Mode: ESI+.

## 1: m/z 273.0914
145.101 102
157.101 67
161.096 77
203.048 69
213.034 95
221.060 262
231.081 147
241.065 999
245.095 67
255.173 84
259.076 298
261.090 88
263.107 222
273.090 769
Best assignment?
Losses from the precursor: CH4O to 241.065, C2H2O to 231.081. Formula candidates: C19H13O2+ 0.72. If C19H13O2+: main product ions: 259.076 C18H11O2+, 231.081 C17H11O+, 221.060 C15H9O2+. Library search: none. Eluted at 8.9 min.

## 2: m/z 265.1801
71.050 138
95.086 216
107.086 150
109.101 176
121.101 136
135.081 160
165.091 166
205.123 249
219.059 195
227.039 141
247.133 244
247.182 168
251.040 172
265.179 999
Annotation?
The ion is C16H25O3+. Eluted at 8.9 min.

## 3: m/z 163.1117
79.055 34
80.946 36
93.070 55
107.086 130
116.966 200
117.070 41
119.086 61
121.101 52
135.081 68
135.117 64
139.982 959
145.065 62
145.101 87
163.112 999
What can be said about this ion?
Tentative composition C11H15O+. Eluted at 8.9 min.

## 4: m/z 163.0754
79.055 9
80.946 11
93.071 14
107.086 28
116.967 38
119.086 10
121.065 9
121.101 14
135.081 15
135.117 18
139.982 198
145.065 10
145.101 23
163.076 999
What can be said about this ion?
The ion is C10H11O2+. Another ion of the same compound would help confirm this. Eluted at 9.0 min.

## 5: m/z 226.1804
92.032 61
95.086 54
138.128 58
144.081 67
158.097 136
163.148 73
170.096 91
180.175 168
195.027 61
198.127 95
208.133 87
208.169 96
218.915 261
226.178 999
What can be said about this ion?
Ion C13H24NO2+, likely [M+H]+ of C13H23NO2; structure open. Eluted at 9.0 min.

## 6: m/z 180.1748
81.071 15 C6H9+ (C6H13N lost)
93.071 14 C7H9+ (C5H13N lost)
95.086 19 C7H11+ (C5H11N lost)
96.081 15 C6H10N+ (C6H12 lost)
107.086 26 C8H11+ (C4H11N lost)
121.101 13 C9H13+ (C3H9N lost)
134.105 16
138.091 15
139.988 14
152.107 34
156.966 14
163.148 29 C12H19+ (NH3 lost)
174.985 35
180.175 999 C12H22N+ precursor
Identity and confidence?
The ion is C12H22N+. Eluted at 9.1 min.
Candidates for C12H21N [M+H]+, with the chance of each: rimantadine, CC(N)C12CC3CC(CC(C3)C1)C2: 5%; Memantine, CC12CC3CC(C)(C1)CC(N)(C3)C2: 5%; 1-(3,7-dimethyl-1-tricyclo[3.3.0.03,7]octanyl)ethanamine, CC(N)C12CC3(C)CC1CC3(C)C2: 3%; none of these: 87%

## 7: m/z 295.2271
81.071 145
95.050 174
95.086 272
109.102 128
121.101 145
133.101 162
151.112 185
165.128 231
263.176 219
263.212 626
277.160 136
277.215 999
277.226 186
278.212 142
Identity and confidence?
The ion is C18H31O3+. Eluted at 9.1 min.

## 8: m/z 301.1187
198.079 16
213.102 407 C13H13N2O+ (C3H4O3 lost)
214.087 25 C13H12NO2+ (C3H5NO2 lost)
215.118 77 C13H15N2O+ (C3H2O3 lost)
219.936 21
241.097 288 C14H13N2O2+ (C2H4O2 lost)
259.108 85 C14H15N2O3+ (C2H2O lost)
269.092 13
271.107 12
273.123 51 C15H17N2O3+ (CO lost)
283.133 11
283.188 31
287.103 401 C15H15N2O4+ (CH2 lost)
301.119 999 C16H17N2O4+ precursor
What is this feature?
Ion C16H17N2O4+, likely [M+H]+ of C16H16N2O4; structure open. Eluted at 9.1 min.

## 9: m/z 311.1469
54.968 10
95.086 10 C7H11+
173.889 9
207.099 12 C10H16NaO3+
209.132 9
223.131 50 C11H20NaO3+ (C3H4O3 lost)
251.126 32 C12H20NaO4+ (C2H4O2 lost)
279.120 159 C13H20NaO5+ (CH4O lost)
293.154 13
293.211 17
303.334 15
311.147 999 C14H24NaO6+ precursor
Annotation?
Tentative composition C14H24NaO6+. Eluted at 9.2 min.

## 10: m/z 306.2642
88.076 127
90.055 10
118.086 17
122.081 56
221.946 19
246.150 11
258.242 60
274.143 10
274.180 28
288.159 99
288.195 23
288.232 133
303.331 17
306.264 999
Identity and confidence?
Low-mass fragments fit 122.081 C4H12NO3+, 118.086 C5H12NO2+, 90.055 C3H8NO2+, 88.076 C4H10NO+. Formula: undetermined. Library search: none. Eluted at 9.2 min.

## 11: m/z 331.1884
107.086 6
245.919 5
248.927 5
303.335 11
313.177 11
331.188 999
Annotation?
Ion C18H28NaO4+, likely [M+Na]+ of C18H28O4; structure open. Eluted at 9.2 min.

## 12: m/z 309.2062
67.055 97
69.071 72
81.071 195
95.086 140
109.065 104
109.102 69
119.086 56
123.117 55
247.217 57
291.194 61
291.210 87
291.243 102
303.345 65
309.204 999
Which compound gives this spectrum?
Formula candidates: C18H29O4+ 0.90. If C18H29O4+: fragment formulas: 123.117 C9H15+, 119.086 C9H11+, 109.102 C8H13+, 109.065 C7H9O+, 95.086 C7H11+, 81.071 C6H9+, 69.071 C5H9+, 67.055 C5H7+. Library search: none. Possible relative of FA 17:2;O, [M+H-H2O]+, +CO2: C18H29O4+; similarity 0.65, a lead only. Eluted at 9.3 min.

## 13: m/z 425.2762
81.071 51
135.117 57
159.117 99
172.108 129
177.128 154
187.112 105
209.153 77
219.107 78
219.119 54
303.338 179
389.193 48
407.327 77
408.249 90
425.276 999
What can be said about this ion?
Low-mass fragments fit 172.108 C7H14N3O2+, 159.117 C12H15+, 135.117 C10H15+, 81.071 C6H9+. Formula: undetermined. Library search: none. Eluted at 9.3 min.

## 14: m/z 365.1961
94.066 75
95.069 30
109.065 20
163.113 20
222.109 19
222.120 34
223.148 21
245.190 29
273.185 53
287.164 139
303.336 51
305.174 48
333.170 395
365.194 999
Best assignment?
Formula candidates: C20H29O6+ 0.88. If right, neutral C20H28O6, [M+H]+. If C20H29O6+: main product ions: 333.170 C19H25O5+, 287.164 C18H23O3+, 273.185 C18H25O2+, 245.190 C17H25O+, 223.148 C17H19+, 163.113 C11H15O+, 109.065 C7H9O+. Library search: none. Eluted at 9.3 min.

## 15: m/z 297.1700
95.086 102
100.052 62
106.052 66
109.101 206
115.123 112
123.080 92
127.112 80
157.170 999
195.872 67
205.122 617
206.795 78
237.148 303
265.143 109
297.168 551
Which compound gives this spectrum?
Tentative composition C16H25O5+. The call may need more than this one scan. Eluted at 9.4 min.

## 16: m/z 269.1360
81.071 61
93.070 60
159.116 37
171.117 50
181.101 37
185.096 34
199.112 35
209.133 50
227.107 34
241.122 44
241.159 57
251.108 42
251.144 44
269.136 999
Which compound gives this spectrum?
Tentative composition C12H22NaO5+. Another ion of the same compound would help confirm this. Eluted at 9.4 min.

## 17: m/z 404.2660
85.102 17
95.086 12
113.096 19
121.102 14
125.096 15
136.022 13
136.062 999 C5H6N5+
153.041 54 C5H5N4O2+
154.044 13
215.128 133
221.949 18
303.331 13
386.256 24
404.265 646 C21H34N5O3+ precursor
What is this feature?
Ion C21H34N5O3+, likely [M+H]+ of C21H33N5O3; structure open. Likely class: Imidazopyrimidines. Eluted at 9.5 min.
Candidates for C21H33N5O3 [M+H]+, with the chance of each: O=C(O)CCCCCCCCCCCCCCC(=O)Nc1ncnc2nc[nH]c12 (in silico): 23%; none of these: 77%

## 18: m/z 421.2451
95.086 23
97.102 22
99.081 29
109.101 22
125.096 33
135.117 20
153.041 999 C5H5N4O2+
154.025 20
251.200 159 C16H27O2+
269.210 20
303.327 41
303.349 32
403.234 194 C21H31N4O4+ (H2O lost)
421.250 131 C21H33N4O5+ precursor
What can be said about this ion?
Ion C21H33N4O5+, likely [M+H]+ of C21H32N4O5; structure open. Eluted at 9.5 min.

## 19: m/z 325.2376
67.055 218 C5H7+
71.086 369 C5H11+
81.070 479 C6H9+
95.086 614 C7H11+
99.081 481 C6H11O+
109.101 515 C8H13+
121.101 295 C9H13+
125.096 240 C8H13O+
127.112 318 C8H15O+
135.117 410 C10H15+
141.091 999 C8H13O2+
153.127 230 C10H17O+
251.200 680
325.237 819 C19H33O4+ precursor
Identity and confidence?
A weak lead: MG 16:2;O, C19H34O5, [M+H-H2O]+. Eluted at 9.5 min.

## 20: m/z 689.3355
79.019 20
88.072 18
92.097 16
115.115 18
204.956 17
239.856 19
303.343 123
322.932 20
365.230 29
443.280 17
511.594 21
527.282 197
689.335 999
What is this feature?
Losses from the precursor: C6H10O5 to 527.282, C12H20O10 to 365.230. Formula: undetermined. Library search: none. Eluted at 9.5 min.

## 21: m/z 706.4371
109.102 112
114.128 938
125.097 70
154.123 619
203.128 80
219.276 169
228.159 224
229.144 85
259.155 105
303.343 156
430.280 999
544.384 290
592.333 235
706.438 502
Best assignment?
Low-mass fragments fit 125.097 C8H13O+, 114.128 C7H16N+, 109.102 C8H13+. Formula: undetermined. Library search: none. Eluted at 9.6 min.

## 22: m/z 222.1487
58.066 69 C3H8N+
119.050 92 C8H7O+
135.117 75 C10H15+ (C3H5NO2 lost)
163.039 145
163.112 63 C11H15O+ (C2H5NO lost)
166.087 38 C9H12NO2+ (C4H8 lost)
178.123 138 C11H16NO+ (C2H4O lost)
178.131 31
181.122 840 C11H17O2+ (C2H3N lost)
194.153 35
194.163 42
204.102 34
204.138 53 C13H18NO+ (H2O lost)
222.148 999 C13H20NO2+ precursor
Best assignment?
Tentative composition C13H20NO2+. Eluted at 9.7 min.

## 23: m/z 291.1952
107.086 26 C8H11+
119.086 28 C9H11+
131.086 33 C10H11+
135.081 26 C9H11O+
145.101 41 C11H13+
147.081 34 C10H11O+
149.096 120 C10H13O+
159.117 25 C12H15+
161.096 29 C11H13O+
163.112 24 C11H15O+
217.159 40 C15H21O+ (C3H6O2 lost)
255.174 36 C18H23O+ (2 H2O lost)
273.185 161
291.195 999 C18H27O3+ precursor
Identity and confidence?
The ion is C18H27O3+. Eluted at 9.7 min.

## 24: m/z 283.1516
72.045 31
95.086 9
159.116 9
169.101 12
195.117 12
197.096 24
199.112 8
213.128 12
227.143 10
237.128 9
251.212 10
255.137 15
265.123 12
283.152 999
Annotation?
Low-mass fragments fit 169.101 C13H13+, 95.086 C7H11+, 72.045 C3H6NO+. Formula: undetermined. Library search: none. Eluted at 9.7 min.

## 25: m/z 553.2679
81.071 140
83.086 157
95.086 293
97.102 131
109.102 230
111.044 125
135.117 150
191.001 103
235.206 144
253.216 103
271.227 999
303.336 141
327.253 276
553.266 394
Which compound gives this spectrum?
Low-mass fragments fit 135.117 C10H15+, 111.044 C6H7O2+, 109.102 C8H13+, 97.102 C7H13+, 95.086 C7H11+, 83.086 C6H11+, 81.071 C6H9+. Formula: undetermined. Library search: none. Eluted at 9.7 min.

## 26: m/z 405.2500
85.102 32
93.070 12
95.086 11
113.096 51 C7H13O+
121.102 24
136.062 27
137.046 999 C5H5N4O+
233.190 13
251.201 22
303.342 14
387.211 12
387.239 212 C21H31N4O3+ (H2O lost)
405.250 390 C21H33N4O4+ precursor
Best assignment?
Ion C21H33N4O4+, likely [M+H]+ of C21H32N4O4; structure open. Eluted at 9.8 min.
Candidates for C21H32N4O4 [M+H]+, with the chance of each: O=C(O)CCCCCCCCCCCCCCC(=O)n1cnc2c(=O)[nH]cnc21 (in silico): 7%; CCCCCCC(C(=O)CCCCCCCC(=O)O)n1cnc2c(=O)[nH]cnc21 (in silico): 3%; none of these: 90%

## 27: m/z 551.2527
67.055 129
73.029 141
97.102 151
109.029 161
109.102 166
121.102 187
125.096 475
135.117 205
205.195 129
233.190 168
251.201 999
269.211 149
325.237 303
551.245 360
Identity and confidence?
Low-mass fragments fit 135.117 C10H15+, 125.096 C8H13O+, 121.102 C9H13+, 109.102 C8H13+, 109.029 C6H5O2+, 97.102 C7H13+, 73.029 C3H5O2+, 67.055 C5H7+. Formula: undetermined. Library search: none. Eluted at 9.8 min.

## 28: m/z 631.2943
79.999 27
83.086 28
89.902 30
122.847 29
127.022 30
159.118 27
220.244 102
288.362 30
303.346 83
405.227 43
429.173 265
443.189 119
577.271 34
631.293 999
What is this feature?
Low-mass fragments fit 159.118 C12H15+, 83.086 C6H11+. Formula: undetermined. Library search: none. Eluted at 9.9 min.

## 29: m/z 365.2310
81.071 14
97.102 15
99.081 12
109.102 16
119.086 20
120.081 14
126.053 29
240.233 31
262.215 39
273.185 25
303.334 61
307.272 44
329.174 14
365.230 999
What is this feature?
Low-mass fragments fit 120.081 C8H10N+, 119.086 C9H11+, 109.102 C8H13+, 99.081 C6H11O+, 97.102 C7H13+, 81.071 C6H9+. Possible markers: 120.081 (phenylalanine immonium). Formula: undetermined. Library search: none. Eluted at 10.0 min.

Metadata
Listed for the study as a whole: Synechococcus, environmental samples
Instrument: Orbitrap QExactive HF
Preparation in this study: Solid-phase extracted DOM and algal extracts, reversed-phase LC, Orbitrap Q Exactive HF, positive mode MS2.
Material: algal extract
Dataset: DOM Interlab-LCMS 2021 - lab15
Repository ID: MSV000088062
